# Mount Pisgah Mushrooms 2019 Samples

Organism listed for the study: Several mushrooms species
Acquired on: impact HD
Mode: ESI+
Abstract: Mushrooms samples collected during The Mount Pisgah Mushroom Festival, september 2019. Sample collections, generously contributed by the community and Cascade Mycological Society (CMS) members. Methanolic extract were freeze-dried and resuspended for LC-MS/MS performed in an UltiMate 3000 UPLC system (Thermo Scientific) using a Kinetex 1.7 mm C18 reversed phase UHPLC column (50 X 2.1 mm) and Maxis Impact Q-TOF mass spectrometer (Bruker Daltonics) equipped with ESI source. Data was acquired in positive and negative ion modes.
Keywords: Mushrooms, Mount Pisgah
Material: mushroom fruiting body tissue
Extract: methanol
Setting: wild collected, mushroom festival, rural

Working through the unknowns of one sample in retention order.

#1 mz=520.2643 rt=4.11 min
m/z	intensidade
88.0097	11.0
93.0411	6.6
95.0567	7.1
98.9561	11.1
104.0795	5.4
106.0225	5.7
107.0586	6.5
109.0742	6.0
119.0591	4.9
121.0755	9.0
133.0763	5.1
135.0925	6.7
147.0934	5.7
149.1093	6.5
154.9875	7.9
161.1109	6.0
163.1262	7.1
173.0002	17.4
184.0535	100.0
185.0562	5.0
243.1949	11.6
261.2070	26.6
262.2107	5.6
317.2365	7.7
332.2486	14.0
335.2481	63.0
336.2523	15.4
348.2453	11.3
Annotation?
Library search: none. No confident formula. Low-mass fragments fit 133.0763 C8H9N2+, 121.0755 C7H9N2+.

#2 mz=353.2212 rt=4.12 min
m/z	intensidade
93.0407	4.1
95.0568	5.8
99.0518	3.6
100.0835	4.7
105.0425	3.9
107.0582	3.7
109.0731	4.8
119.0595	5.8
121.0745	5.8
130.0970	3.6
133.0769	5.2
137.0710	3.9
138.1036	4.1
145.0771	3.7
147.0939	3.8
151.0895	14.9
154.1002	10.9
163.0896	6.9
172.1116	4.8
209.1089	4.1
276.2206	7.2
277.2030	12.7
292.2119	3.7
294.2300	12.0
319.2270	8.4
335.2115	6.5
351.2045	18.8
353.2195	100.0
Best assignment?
Tentative composition C20H30N2NaO2+. A better scan would help confirm this.

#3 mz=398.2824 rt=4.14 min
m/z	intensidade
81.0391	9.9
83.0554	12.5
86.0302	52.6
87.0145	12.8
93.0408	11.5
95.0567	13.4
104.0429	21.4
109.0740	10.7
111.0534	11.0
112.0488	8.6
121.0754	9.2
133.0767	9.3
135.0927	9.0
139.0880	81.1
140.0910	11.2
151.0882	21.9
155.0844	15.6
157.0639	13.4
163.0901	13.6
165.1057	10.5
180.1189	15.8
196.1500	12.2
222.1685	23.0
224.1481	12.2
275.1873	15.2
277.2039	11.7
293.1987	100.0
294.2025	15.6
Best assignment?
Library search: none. No confident formula. Low-mass fragments fit 121.0754 C7H9N2+.

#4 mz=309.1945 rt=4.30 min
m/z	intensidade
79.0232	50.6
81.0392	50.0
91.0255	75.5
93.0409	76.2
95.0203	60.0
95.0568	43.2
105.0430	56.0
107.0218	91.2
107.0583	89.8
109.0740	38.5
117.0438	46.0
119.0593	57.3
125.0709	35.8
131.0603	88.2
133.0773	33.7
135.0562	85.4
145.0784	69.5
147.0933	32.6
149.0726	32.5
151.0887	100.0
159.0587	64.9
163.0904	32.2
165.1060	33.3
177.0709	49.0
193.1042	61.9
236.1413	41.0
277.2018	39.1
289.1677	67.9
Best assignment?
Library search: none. No confident formula. Low-mass fragments fit 131.0603 C8H7N2+.

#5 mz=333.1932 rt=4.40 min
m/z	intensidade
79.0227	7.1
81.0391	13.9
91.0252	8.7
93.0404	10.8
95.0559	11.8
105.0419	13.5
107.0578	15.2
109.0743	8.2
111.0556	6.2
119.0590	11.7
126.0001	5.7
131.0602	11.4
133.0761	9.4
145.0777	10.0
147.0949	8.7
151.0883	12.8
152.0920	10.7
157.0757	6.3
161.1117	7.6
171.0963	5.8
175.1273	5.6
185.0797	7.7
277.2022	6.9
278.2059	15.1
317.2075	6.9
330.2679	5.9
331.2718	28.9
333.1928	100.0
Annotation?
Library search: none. No confident formula. Low-mass fragments fit 157.0757 C10H9N2+, 133.0761 C8H9N2+, 131.0602 C8H7N2+, 111.0556 C5H7N2O+.

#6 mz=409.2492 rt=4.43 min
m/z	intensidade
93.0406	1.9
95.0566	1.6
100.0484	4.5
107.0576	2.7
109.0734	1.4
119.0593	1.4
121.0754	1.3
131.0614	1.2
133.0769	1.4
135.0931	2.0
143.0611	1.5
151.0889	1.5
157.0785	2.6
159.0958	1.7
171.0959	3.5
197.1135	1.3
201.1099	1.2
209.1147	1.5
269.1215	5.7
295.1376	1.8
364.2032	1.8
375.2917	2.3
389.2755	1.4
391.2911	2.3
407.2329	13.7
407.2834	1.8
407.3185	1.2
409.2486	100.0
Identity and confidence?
Tentative composition C25H33N2O3+.

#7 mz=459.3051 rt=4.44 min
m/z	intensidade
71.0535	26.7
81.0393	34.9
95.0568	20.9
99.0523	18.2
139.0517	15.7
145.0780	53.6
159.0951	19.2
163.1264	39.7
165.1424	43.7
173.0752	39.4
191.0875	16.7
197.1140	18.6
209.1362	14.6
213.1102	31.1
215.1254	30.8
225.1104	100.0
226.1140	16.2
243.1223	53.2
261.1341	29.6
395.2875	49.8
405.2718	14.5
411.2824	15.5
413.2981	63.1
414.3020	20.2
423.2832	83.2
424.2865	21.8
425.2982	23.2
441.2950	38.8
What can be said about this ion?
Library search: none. No confident formula. Neutral losses: H2O to 441.2950, 2 H2O to 423.2832, CH2O2 to 413.2981, CH2O2 + H2O to 395.2875.

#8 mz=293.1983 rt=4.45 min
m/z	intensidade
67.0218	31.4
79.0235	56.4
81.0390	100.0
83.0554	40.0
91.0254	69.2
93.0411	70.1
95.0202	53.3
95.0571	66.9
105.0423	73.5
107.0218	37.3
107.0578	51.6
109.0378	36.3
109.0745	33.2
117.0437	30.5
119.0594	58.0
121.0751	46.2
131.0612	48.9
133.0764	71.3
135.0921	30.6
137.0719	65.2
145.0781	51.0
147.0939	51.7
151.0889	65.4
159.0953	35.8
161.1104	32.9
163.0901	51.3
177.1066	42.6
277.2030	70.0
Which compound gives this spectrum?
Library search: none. No confident formula. Low-mass fragments fit 135.0921 C8H11N2+, 133.0764 C8H9N2+, 121.0751 C7H9N2+.

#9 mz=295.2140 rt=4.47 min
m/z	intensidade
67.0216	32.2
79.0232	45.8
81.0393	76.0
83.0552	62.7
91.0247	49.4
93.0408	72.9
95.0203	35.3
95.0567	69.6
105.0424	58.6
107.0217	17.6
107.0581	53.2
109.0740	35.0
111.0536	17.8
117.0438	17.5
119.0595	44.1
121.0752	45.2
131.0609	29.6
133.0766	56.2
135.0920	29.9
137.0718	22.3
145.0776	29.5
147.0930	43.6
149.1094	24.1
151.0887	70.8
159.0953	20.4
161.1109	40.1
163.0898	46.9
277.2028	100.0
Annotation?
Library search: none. No confident formula. Neutral losses: H2O to 277.2028. Low-mass fragments fit 135.0920 C8H11N2+, 121.0752 C7H9N2+, 119.0595 C7H7N2+.

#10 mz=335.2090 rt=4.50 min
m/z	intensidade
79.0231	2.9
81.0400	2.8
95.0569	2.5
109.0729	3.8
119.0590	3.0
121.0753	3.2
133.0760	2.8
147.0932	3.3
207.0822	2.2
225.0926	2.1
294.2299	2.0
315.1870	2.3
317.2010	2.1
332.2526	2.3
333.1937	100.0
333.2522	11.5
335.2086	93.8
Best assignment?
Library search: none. Candidate ion formulas, none certain: C17H27N4O3+ (score 0.16, explains 40%).

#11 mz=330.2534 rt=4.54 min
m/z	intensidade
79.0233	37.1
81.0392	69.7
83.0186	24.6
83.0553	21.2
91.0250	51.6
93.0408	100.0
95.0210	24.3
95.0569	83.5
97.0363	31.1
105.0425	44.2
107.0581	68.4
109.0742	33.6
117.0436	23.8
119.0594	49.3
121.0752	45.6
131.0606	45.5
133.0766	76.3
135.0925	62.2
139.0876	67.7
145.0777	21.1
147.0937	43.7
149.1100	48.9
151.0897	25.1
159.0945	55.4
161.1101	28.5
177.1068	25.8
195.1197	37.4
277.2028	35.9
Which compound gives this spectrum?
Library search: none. No confident formula. Low-mass fragments fit 131.0606 C8H7N2+, 121.0752 C7H9N2+.

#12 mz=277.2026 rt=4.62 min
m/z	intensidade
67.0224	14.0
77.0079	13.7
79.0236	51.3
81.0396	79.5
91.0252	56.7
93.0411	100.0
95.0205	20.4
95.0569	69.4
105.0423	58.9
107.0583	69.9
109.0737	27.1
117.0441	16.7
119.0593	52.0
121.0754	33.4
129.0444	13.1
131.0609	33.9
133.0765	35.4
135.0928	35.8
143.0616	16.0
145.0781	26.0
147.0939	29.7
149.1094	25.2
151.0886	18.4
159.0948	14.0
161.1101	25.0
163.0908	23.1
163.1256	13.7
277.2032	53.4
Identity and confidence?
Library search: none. No confident formula. Low-mass fragments fit 133.0765 C8H9N2+, 121.0754 C7H9N2+, 117.0441 C7H5N2+.

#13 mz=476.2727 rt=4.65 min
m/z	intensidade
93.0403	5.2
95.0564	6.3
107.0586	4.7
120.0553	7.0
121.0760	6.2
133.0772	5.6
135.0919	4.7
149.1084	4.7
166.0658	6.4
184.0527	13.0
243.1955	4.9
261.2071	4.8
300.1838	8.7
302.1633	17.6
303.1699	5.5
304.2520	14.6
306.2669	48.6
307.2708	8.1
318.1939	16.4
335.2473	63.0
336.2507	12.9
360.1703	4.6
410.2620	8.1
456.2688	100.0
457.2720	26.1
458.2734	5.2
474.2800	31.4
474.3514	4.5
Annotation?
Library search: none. No confident formula. Low-mass fragments fit 121.0760 C7H9N2+, 120.0553 C6H6N3+.

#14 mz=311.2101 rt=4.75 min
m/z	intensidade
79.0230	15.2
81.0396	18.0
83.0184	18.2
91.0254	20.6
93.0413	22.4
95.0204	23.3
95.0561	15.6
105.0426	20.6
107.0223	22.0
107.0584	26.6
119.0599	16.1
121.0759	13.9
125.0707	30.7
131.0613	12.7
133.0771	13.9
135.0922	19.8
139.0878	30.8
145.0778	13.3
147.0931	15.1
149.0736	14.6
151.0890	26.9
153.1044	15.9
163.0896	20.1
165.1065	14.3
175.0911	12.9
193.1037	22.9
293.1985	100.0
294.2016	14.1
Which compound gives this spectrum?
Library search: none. No confident formula. Neutral losses: H2O to 293.1985. Low-mass fragments fit 121.0759 C7H9N2+, 119.0599 C7H7N2+.

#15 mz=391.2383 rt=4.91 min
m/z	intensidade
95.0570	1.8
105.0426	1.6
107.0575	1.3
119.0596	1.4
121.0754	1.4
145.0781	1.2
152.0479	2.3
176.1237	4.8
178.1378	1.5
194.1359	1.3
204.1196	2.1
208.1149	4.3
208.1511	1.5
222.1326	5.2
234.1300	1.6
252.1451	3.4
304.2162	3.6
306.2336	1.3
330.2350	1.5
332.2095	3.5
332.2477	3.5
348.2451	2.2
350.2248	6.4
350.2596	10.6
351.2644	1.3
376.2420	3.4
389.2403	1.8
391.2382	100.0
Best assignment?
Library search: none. No confident formula. Low-mass fragments fit 121.0754 C7H9N2+, 119.0596 C7H7N2+.

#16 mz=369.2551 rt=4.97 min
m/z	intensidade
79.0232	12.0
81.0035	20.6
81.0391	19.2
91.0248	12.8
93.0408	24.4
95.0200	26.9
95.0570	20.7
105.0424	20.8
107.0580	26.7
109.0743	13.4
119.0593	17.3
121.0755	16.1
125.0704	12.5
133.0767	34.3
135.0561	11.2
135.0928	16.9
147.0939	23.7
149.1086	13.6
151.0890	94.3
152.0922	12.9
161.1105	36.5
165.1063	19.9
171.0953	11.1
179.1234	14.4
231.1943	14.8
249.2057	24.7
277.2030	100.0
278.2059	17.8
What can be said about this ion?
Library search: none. No confident formula. Low-mass fragments fit 121.0755 C7H9N2+.

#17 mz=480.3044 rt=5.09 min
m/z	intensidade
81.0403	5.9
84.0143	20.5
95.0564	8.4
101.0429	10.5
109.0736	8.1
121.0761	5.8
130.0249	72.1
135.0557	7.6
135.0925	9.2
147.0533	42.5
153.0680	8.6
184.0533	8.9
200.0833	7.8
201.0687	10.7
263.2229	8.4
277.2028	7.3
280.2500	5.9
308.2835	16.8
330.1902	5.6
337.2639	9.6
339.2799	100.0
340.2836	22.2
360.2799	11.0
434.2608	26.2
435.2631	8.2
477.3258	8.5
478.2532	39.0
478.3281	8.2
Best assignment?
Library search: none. No confident formula. Neutral losses: C2H6O to 434.2608. Low-mass fragments fit 121.0761 C7H9N2+.

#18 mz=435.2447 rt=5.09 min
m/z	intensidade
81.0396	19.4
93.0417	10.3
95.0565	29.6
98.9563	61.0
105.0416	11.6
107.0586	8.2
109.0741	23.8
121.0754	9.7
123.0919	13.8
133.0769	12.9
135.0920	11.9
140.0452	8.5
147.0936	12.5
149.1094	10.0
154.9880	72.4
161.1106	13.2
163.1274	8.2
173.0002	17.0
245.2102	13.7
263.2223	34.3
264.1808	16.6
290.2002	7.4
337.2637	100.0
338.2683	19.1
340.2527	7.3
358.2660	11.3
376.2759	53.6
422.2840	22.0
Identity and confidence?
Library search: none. No confident formula. Low-mass fragments fit 140.0452 C5H6N3O2+, 135.0920 C8H11N2+, 123.0919 C7H11N2+, 121.0754 C7H9N2+.

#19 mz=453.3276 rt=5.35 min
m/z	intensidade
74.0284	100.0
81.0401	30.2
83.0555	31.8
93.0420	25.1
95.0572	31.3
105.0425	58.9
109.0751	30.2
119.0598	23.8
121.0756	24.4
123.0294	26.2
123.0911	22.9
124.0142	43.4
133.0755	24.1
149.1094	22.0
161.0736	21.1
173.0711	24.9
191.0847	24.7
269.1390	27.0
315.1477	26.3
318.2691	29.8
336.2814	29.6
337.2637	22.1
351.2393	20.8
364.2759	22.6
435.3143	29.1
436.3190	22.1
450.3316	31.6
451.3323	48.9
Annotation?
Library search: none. No confident formula. Neutral losses: H2O to 435.3143. Low-mass fragments fit 133.0755 C8H9N2+, 123.0911 C7H11N2+, 121.0756 C7H9N2+, 119.0598 C7H7N2+.
